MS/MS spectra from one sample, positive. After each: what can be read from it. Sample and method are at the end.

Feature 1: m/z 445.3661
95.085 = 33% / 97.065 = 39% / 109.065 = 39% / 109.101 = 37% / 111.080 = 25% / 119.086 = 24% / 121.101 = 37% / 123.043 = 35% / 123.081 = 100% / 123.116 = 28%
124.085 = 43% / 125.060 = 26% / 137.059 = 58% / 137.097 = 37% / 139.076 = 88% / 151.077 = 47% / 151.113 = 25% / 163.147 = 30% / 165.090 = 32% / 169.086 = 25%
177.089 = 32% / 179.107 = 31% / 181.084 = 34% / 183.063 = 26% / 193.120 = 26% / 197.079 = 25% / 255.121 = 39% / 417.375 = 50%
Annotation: Ion formula probably C29H49O3+. Another ion of the same compound would help confirm this. RT = 616 s.
Fragment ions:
  95.085: C7H11+
  97.065: C6H9O+
  109.065: C7H9O+
  109.101: C8H13+
  111.080: C7H11O+
  119.086: C9H11+
  121.101: C9H13+
  123.116: C9H15+
  125.060: C7H9O2+
  137.059: C8H9O2+
  137.097: C9H13O+
  139.076: C8H11O2+
  151.113: C10H15O+
  165.090: C10H13O2+
  169.086: C9H13O3+
  179.107: C11H15O2+
  417.375: C28H49O2+

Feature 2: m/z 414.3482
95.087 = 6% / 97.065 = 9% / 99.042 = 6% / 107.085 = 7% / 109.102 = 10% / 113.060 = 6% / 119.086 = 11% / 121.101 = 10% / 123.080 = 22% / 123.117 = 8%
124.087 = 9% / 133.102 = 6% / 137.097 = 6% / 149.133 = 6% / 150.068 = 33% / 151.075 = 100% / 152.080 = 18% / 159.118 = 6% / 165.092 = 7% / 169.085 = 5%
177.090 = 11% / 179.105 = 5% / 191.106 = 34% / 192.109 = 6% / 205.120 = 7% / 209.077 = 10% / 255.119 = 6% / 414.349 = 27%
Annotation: Low-mass fragments fit 149.133 C11H17+, 137.097 C9H13O+, 124.087 C6H10N3+, 123.117 C9H15+, 121.101 C9H13+, 119.086 C9H11+, 113.060 C6H9O2+, 109.102 C8H13+, 107.085 C8H11+, 97.065 C6H9O+, 95.087 C7H11+. RT = 620 s

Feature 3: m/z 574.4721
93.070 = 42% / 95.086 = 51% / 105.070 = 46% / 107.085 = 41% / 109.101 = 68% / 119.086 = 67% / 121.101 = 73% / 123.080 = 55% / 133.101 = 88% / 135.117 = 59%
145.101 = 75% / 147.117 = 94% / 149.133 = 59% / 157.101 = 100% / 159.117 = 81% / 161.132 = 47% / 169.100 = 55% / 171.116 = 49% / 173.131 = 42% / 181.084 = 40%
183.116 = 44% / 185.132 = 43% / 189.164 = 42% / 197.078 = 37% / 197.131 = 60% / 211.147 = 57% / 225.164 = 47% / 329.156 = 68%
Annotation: Low-mass fragments fit 161.132 C12H17+, 159.117 C12H15+, 157.101 C12H13+, 149.133 C11H17+, 147.117 C11H15+, 145.101 C11H13+, 135.117 C10H15+, 133.101 C10H13+, 121.101 C9H13+, 119.086 C9H11+, 109.101 C8H13+, 107.085 C8H11+, 105.070 C8H9+, 95.086 C7H11+, 93.070 C7H9+. RT = 621 s

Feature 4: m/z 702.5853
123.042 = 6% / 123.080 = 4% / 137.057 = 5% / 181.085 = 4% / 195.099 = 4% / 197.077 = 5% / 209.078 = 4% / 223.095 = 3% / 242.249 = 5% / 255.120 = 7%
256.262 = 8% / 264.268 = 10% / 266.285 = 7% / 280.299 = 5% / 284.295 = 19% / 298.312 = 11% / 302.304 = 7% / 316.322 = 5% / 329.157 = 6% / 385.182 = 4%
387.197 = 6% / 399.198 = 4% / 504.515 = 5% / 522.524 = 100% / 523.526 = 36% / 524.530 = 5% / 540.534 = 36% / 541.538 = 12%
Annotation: A weak lead: HexCer 34:0;O2, C40H79NO8, [M+H]+. RT = 622 s.
Fragment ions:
  181.085: C10H13O3+
  242.249: C15H32NO+
  256.262: C16H34NO+
  264.268: C18H34N+
  266.285: C18H36N+
  280.299: C19H38N+
  284.295: C18H38NO+
  298.312: C19H40NO+
  302.304: C18H40NO2+
  316.322: C19H42NO2+
  504.515: C34H66NO+
  522.524: C34H68NO2+
  540.534: C34H70NO3+

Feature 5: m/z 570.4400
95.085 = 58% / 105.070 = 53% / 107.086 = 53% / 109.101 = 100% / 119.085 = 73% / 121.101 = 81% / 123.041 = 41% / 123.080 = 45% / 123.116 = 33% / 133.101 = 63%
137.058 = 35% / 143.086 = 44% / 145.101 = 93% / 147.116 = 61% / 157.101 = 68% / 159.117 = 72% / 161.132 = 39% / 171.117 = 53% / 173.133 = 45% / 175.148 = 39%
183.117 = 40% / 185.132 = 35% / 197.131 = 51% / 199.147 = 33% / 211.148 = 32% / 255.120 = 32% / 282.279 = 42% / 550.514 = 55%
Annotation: Likely formula C40H56O2 ([M+H]+, ion C40H57O2+). The selected precursor is its M+1 isotope peak. RT = 637 s

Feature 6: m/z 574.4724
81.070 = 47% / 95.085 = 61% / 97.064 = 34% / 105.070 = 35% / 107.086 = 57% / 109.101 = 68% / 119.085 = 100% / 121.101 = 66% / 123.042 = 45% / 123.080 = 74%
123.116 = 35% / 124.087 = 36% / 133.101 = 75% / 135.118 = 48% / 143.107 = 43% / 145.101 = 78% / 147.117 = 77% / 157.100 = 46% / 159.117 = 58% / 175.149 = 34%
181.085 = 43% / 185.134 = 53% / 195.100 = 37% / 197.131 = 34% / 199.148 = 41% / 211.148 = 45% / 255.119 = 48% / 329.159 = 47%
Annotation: Low-mass fragments fit 159.117 C12H15+, 157.100 C12H13+, 147.117 C11H15+, 145.101 C11H13+, 135.118 C10H15+, 133.101 C10H13+, 123.116 C9H15+, 121.101 C9H13+, 119.085 C9H11+, 109.101 C8H13+, 107.086 C8H11+, 105.070 C8H9+, 95.085 C7H11+, 81.070 C6H9+. RT = 644 s

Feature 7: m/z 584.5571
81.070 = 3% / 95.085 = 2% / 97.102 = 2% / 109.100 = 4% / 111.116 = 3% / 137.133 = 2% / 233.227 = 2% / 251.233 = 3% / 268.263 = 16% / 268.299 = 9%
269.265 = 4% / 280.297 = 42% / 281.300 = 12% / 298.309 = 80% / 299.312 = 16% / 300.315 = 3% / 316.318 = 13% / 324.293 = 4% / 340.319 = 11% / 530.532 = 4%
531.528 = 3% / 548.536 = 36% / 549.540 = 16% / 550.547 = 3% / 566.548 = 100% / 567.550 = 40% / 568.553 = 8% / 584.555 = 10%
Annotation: A weak lead: Cer 36:0;O3, C36H73NO4, [M+H]+. A better scan would help confirm this. RT = 670 s.
Fragment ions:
  268.263: C17H34NO+
  268.299: C18H38N+
  298.309: C19H40NO+
  340.319: C21H42NO2+
  566.548: C36H72NO3+
  584.555: C36H74NO4+ precursor

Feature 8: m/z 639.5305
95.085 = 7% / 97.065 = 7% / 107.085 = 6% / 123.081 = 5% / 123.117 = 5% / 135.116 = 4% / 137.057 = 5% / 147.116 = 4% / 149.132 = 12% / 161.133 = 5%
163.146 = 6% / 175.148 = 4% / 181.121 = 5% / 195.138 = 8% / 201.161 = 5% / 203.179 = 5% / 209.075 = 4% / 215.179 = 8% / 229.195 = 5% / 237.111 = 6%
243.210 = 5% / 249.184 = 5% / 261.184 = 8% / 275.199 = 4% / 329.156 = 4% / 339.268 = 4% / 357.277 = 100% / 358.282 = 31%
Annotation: Ion formula probably C42H71O4+. Class: Steroids and steroid derivatives. RT = 675 s.
Fragment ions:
  95.085: C7H11+
  97.065: C6H9O+
  107.085: C8H11+
  123.117: C9H15+
  135.116: C10H15+
  147.116: C11H15+
  149.132: C11H17+
  161.133: C12H17+
  175.148: C13H19+
  181.121: C11H17O2+
  195.138: C12H19O2+
  203.179: C15H23+
  215.179: C16H23+
  229.195: C17H25+
  237.111: C13H17O4+
  243.210: C18H27+
  249.184: C16H25O2+
  261.184: C17H25O2+
  339.268: C24H35O+
  357.277: C24H37O2+

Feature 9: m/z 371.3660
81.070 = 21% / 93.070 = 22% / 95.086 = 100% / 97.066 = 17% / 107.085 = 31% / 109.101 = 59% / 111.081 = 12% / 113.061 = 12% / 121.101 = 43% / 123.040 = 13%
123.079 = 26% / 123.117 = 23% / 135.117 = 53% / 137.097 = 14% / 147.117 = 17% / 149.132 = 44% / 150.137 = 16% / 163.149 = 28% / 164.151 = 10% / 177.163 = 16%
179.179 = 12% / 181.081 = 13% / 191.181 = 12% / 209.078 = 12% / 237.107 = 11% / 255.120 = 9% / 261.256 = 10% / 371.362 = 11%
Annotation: Ion formula probably C27H47+. RT = 675 s.
Fragment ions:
  81.070: C6H9+
  93.070: C7H9+
  95.086: C7H11+
  107.085: C8H11+
  109.101: C8H13+
  121.101: C9H13+
  123.117: C9H15+
  135.117: C10H15+
  147.117: C11H15+
  149.132: C11H17+
  163.149: C12H19+
  177.163: C13H21+
  179.179: C13H23+

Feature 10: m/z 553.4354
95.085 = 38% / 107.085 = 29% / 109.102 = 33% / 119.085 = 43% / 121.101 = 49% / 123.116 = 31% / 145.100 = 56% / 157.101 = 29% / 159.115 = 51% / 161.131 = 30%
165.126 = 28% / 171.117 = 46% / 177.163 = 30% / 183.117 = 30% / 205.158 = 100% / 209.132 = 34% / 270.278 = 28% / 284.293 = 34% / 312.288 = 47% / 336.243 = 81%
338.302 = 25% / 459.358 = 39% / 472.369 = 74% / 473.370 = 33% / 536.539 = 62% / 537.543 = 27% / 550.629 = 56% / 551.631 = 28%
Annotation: Ion formula probably C40H57O+. A better scan would help confirm this. RT = 708 s.
Structure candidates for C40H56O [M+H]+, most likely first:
  beta-Cryptoxanthin, CC(C=CC=C(C)C=CC1=C(C)CCCC1(C)C)=CC=CC=C(C)C=CC=C(C)C=CC1=C(C)CC(O)CC1(C)C: 11%
  Rubixanthin, CC(C)=CCCC(C)=CC=CC(C)=CC=CC(C)=CC=CC=C(C)C=CC=C(C)C=CC1=C(C)CC(O)CC1(C)C: 5%
  not listed: 84%
Fragment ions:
  95.085: C7H11+
  107.085: C8H11+
  109.102: C8H13+
  119.085: C9H11+
  121.101: C9H13+
  123.116: C9H15+
  145.100: C11H13+
  157.101: C12H13+
  171.117: C13H15+
  177.163: C13H21+
  183.117: C14H15+
  205.158: C14H21O+
  209.132: C16H17+
  336.243: C24H32O+•
  472.369: C34H48O+•

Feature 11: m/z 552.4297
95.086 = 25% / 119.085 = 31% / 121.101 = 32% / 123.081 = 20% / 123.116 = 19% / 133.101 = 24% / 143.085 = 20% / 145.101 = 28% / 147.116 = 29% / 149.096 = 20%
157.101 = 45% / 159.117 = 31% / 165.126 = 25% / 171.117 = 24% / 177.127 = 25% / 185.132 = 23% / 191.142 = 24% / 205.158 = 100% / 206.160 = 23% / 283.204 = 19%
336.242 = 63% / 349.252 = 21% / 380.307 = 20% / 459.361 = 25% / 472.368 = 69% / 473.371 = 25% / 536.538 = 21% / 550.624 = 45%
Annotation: Low-mass fragments fit 171.117 C13H15+, 159.117 C12H15+, 157.101 C12H13+, 147.116 C11H15+, 145.101 C11H13+, 143.085 C11H11+, 133.101 C10H13+, 123.116 C9H15+, 121.101 C9H13+, 119.085 C9H11+, 95.086 C7H11+. RT = 711 s

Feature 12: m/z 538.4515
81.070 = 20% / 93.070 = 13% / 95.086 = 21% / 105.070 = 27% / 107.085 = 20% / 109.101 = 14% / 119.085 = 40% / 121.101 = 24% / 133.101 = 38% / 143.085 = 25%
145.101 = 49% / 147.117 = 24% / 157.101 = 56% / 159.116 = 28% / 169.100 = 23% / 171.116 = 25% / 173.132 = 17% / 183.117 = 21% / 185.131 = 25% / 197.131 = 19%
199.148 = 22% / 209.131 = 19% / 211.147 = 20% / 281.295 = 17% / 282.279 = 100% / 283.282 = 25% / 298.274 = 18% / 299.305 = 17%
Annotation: Low-mass fragments fit 173.132 C13H17+, 171.116 C13H15+, 159.116 C12H15+, 157.101 C12H13+, 147.117 C11H15+, 145.101 C11H13+, 143.085 C11H11+, 133.101 C10H13+, 121.101 C9H13+, 119.085 C9H11+, 109.101 C8H13+, 107.085 C8H11+, 105.070 C8H9+, 95.086 C7H11+, 93.070 C7H9+, 81.070 C6H9+. RT = 719 s

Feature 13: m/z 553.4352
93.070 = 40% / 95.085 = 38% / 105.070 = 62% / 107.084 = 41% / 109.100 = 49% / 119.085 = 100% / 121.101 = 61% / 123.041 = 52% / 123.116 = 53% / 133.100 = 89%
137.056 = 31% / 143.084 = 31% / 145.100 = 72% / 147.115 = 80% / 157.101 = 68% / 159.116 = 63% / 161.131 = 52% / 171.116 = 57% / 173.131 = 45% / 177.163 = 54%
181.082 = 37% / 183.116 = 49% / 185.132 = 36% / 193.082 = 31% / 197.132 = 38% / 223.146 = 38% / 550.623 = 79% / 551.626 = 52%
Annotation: Likely formula C40H56O ([M+H]+, ion C40H57O+). RT = 764 s

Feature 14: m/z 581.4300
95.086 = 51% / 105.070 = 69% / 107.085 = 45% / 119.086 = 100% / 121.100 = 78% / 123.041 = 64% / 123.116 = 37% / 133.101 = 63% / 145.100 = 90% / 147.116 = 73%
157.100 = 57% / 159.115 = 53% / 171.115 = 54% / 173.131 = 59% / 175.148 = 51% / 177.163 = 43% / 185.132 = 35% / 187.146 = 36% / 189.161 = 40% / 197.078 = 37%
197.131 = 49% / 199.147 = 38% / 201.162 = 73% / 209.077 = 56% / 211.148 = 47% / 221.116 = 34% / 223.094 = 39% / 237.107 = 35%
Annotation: Low-mass fragments fit 147.116 C11H15+, 133.101 C10H13+, 119.086 C9H11+, 107.085 C8H11+, 105.070 C8H9+, 95.086 C7H11+. RT = 764 s

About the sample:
Study organism: Homo sapiens
Instrument: maXis
Sample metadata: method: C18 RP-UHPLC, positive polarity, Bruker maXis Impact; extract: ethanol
Project: CIAO C18-LC-MS/MS Positive Polarity
Keywords: fecal, plasma, food
Repository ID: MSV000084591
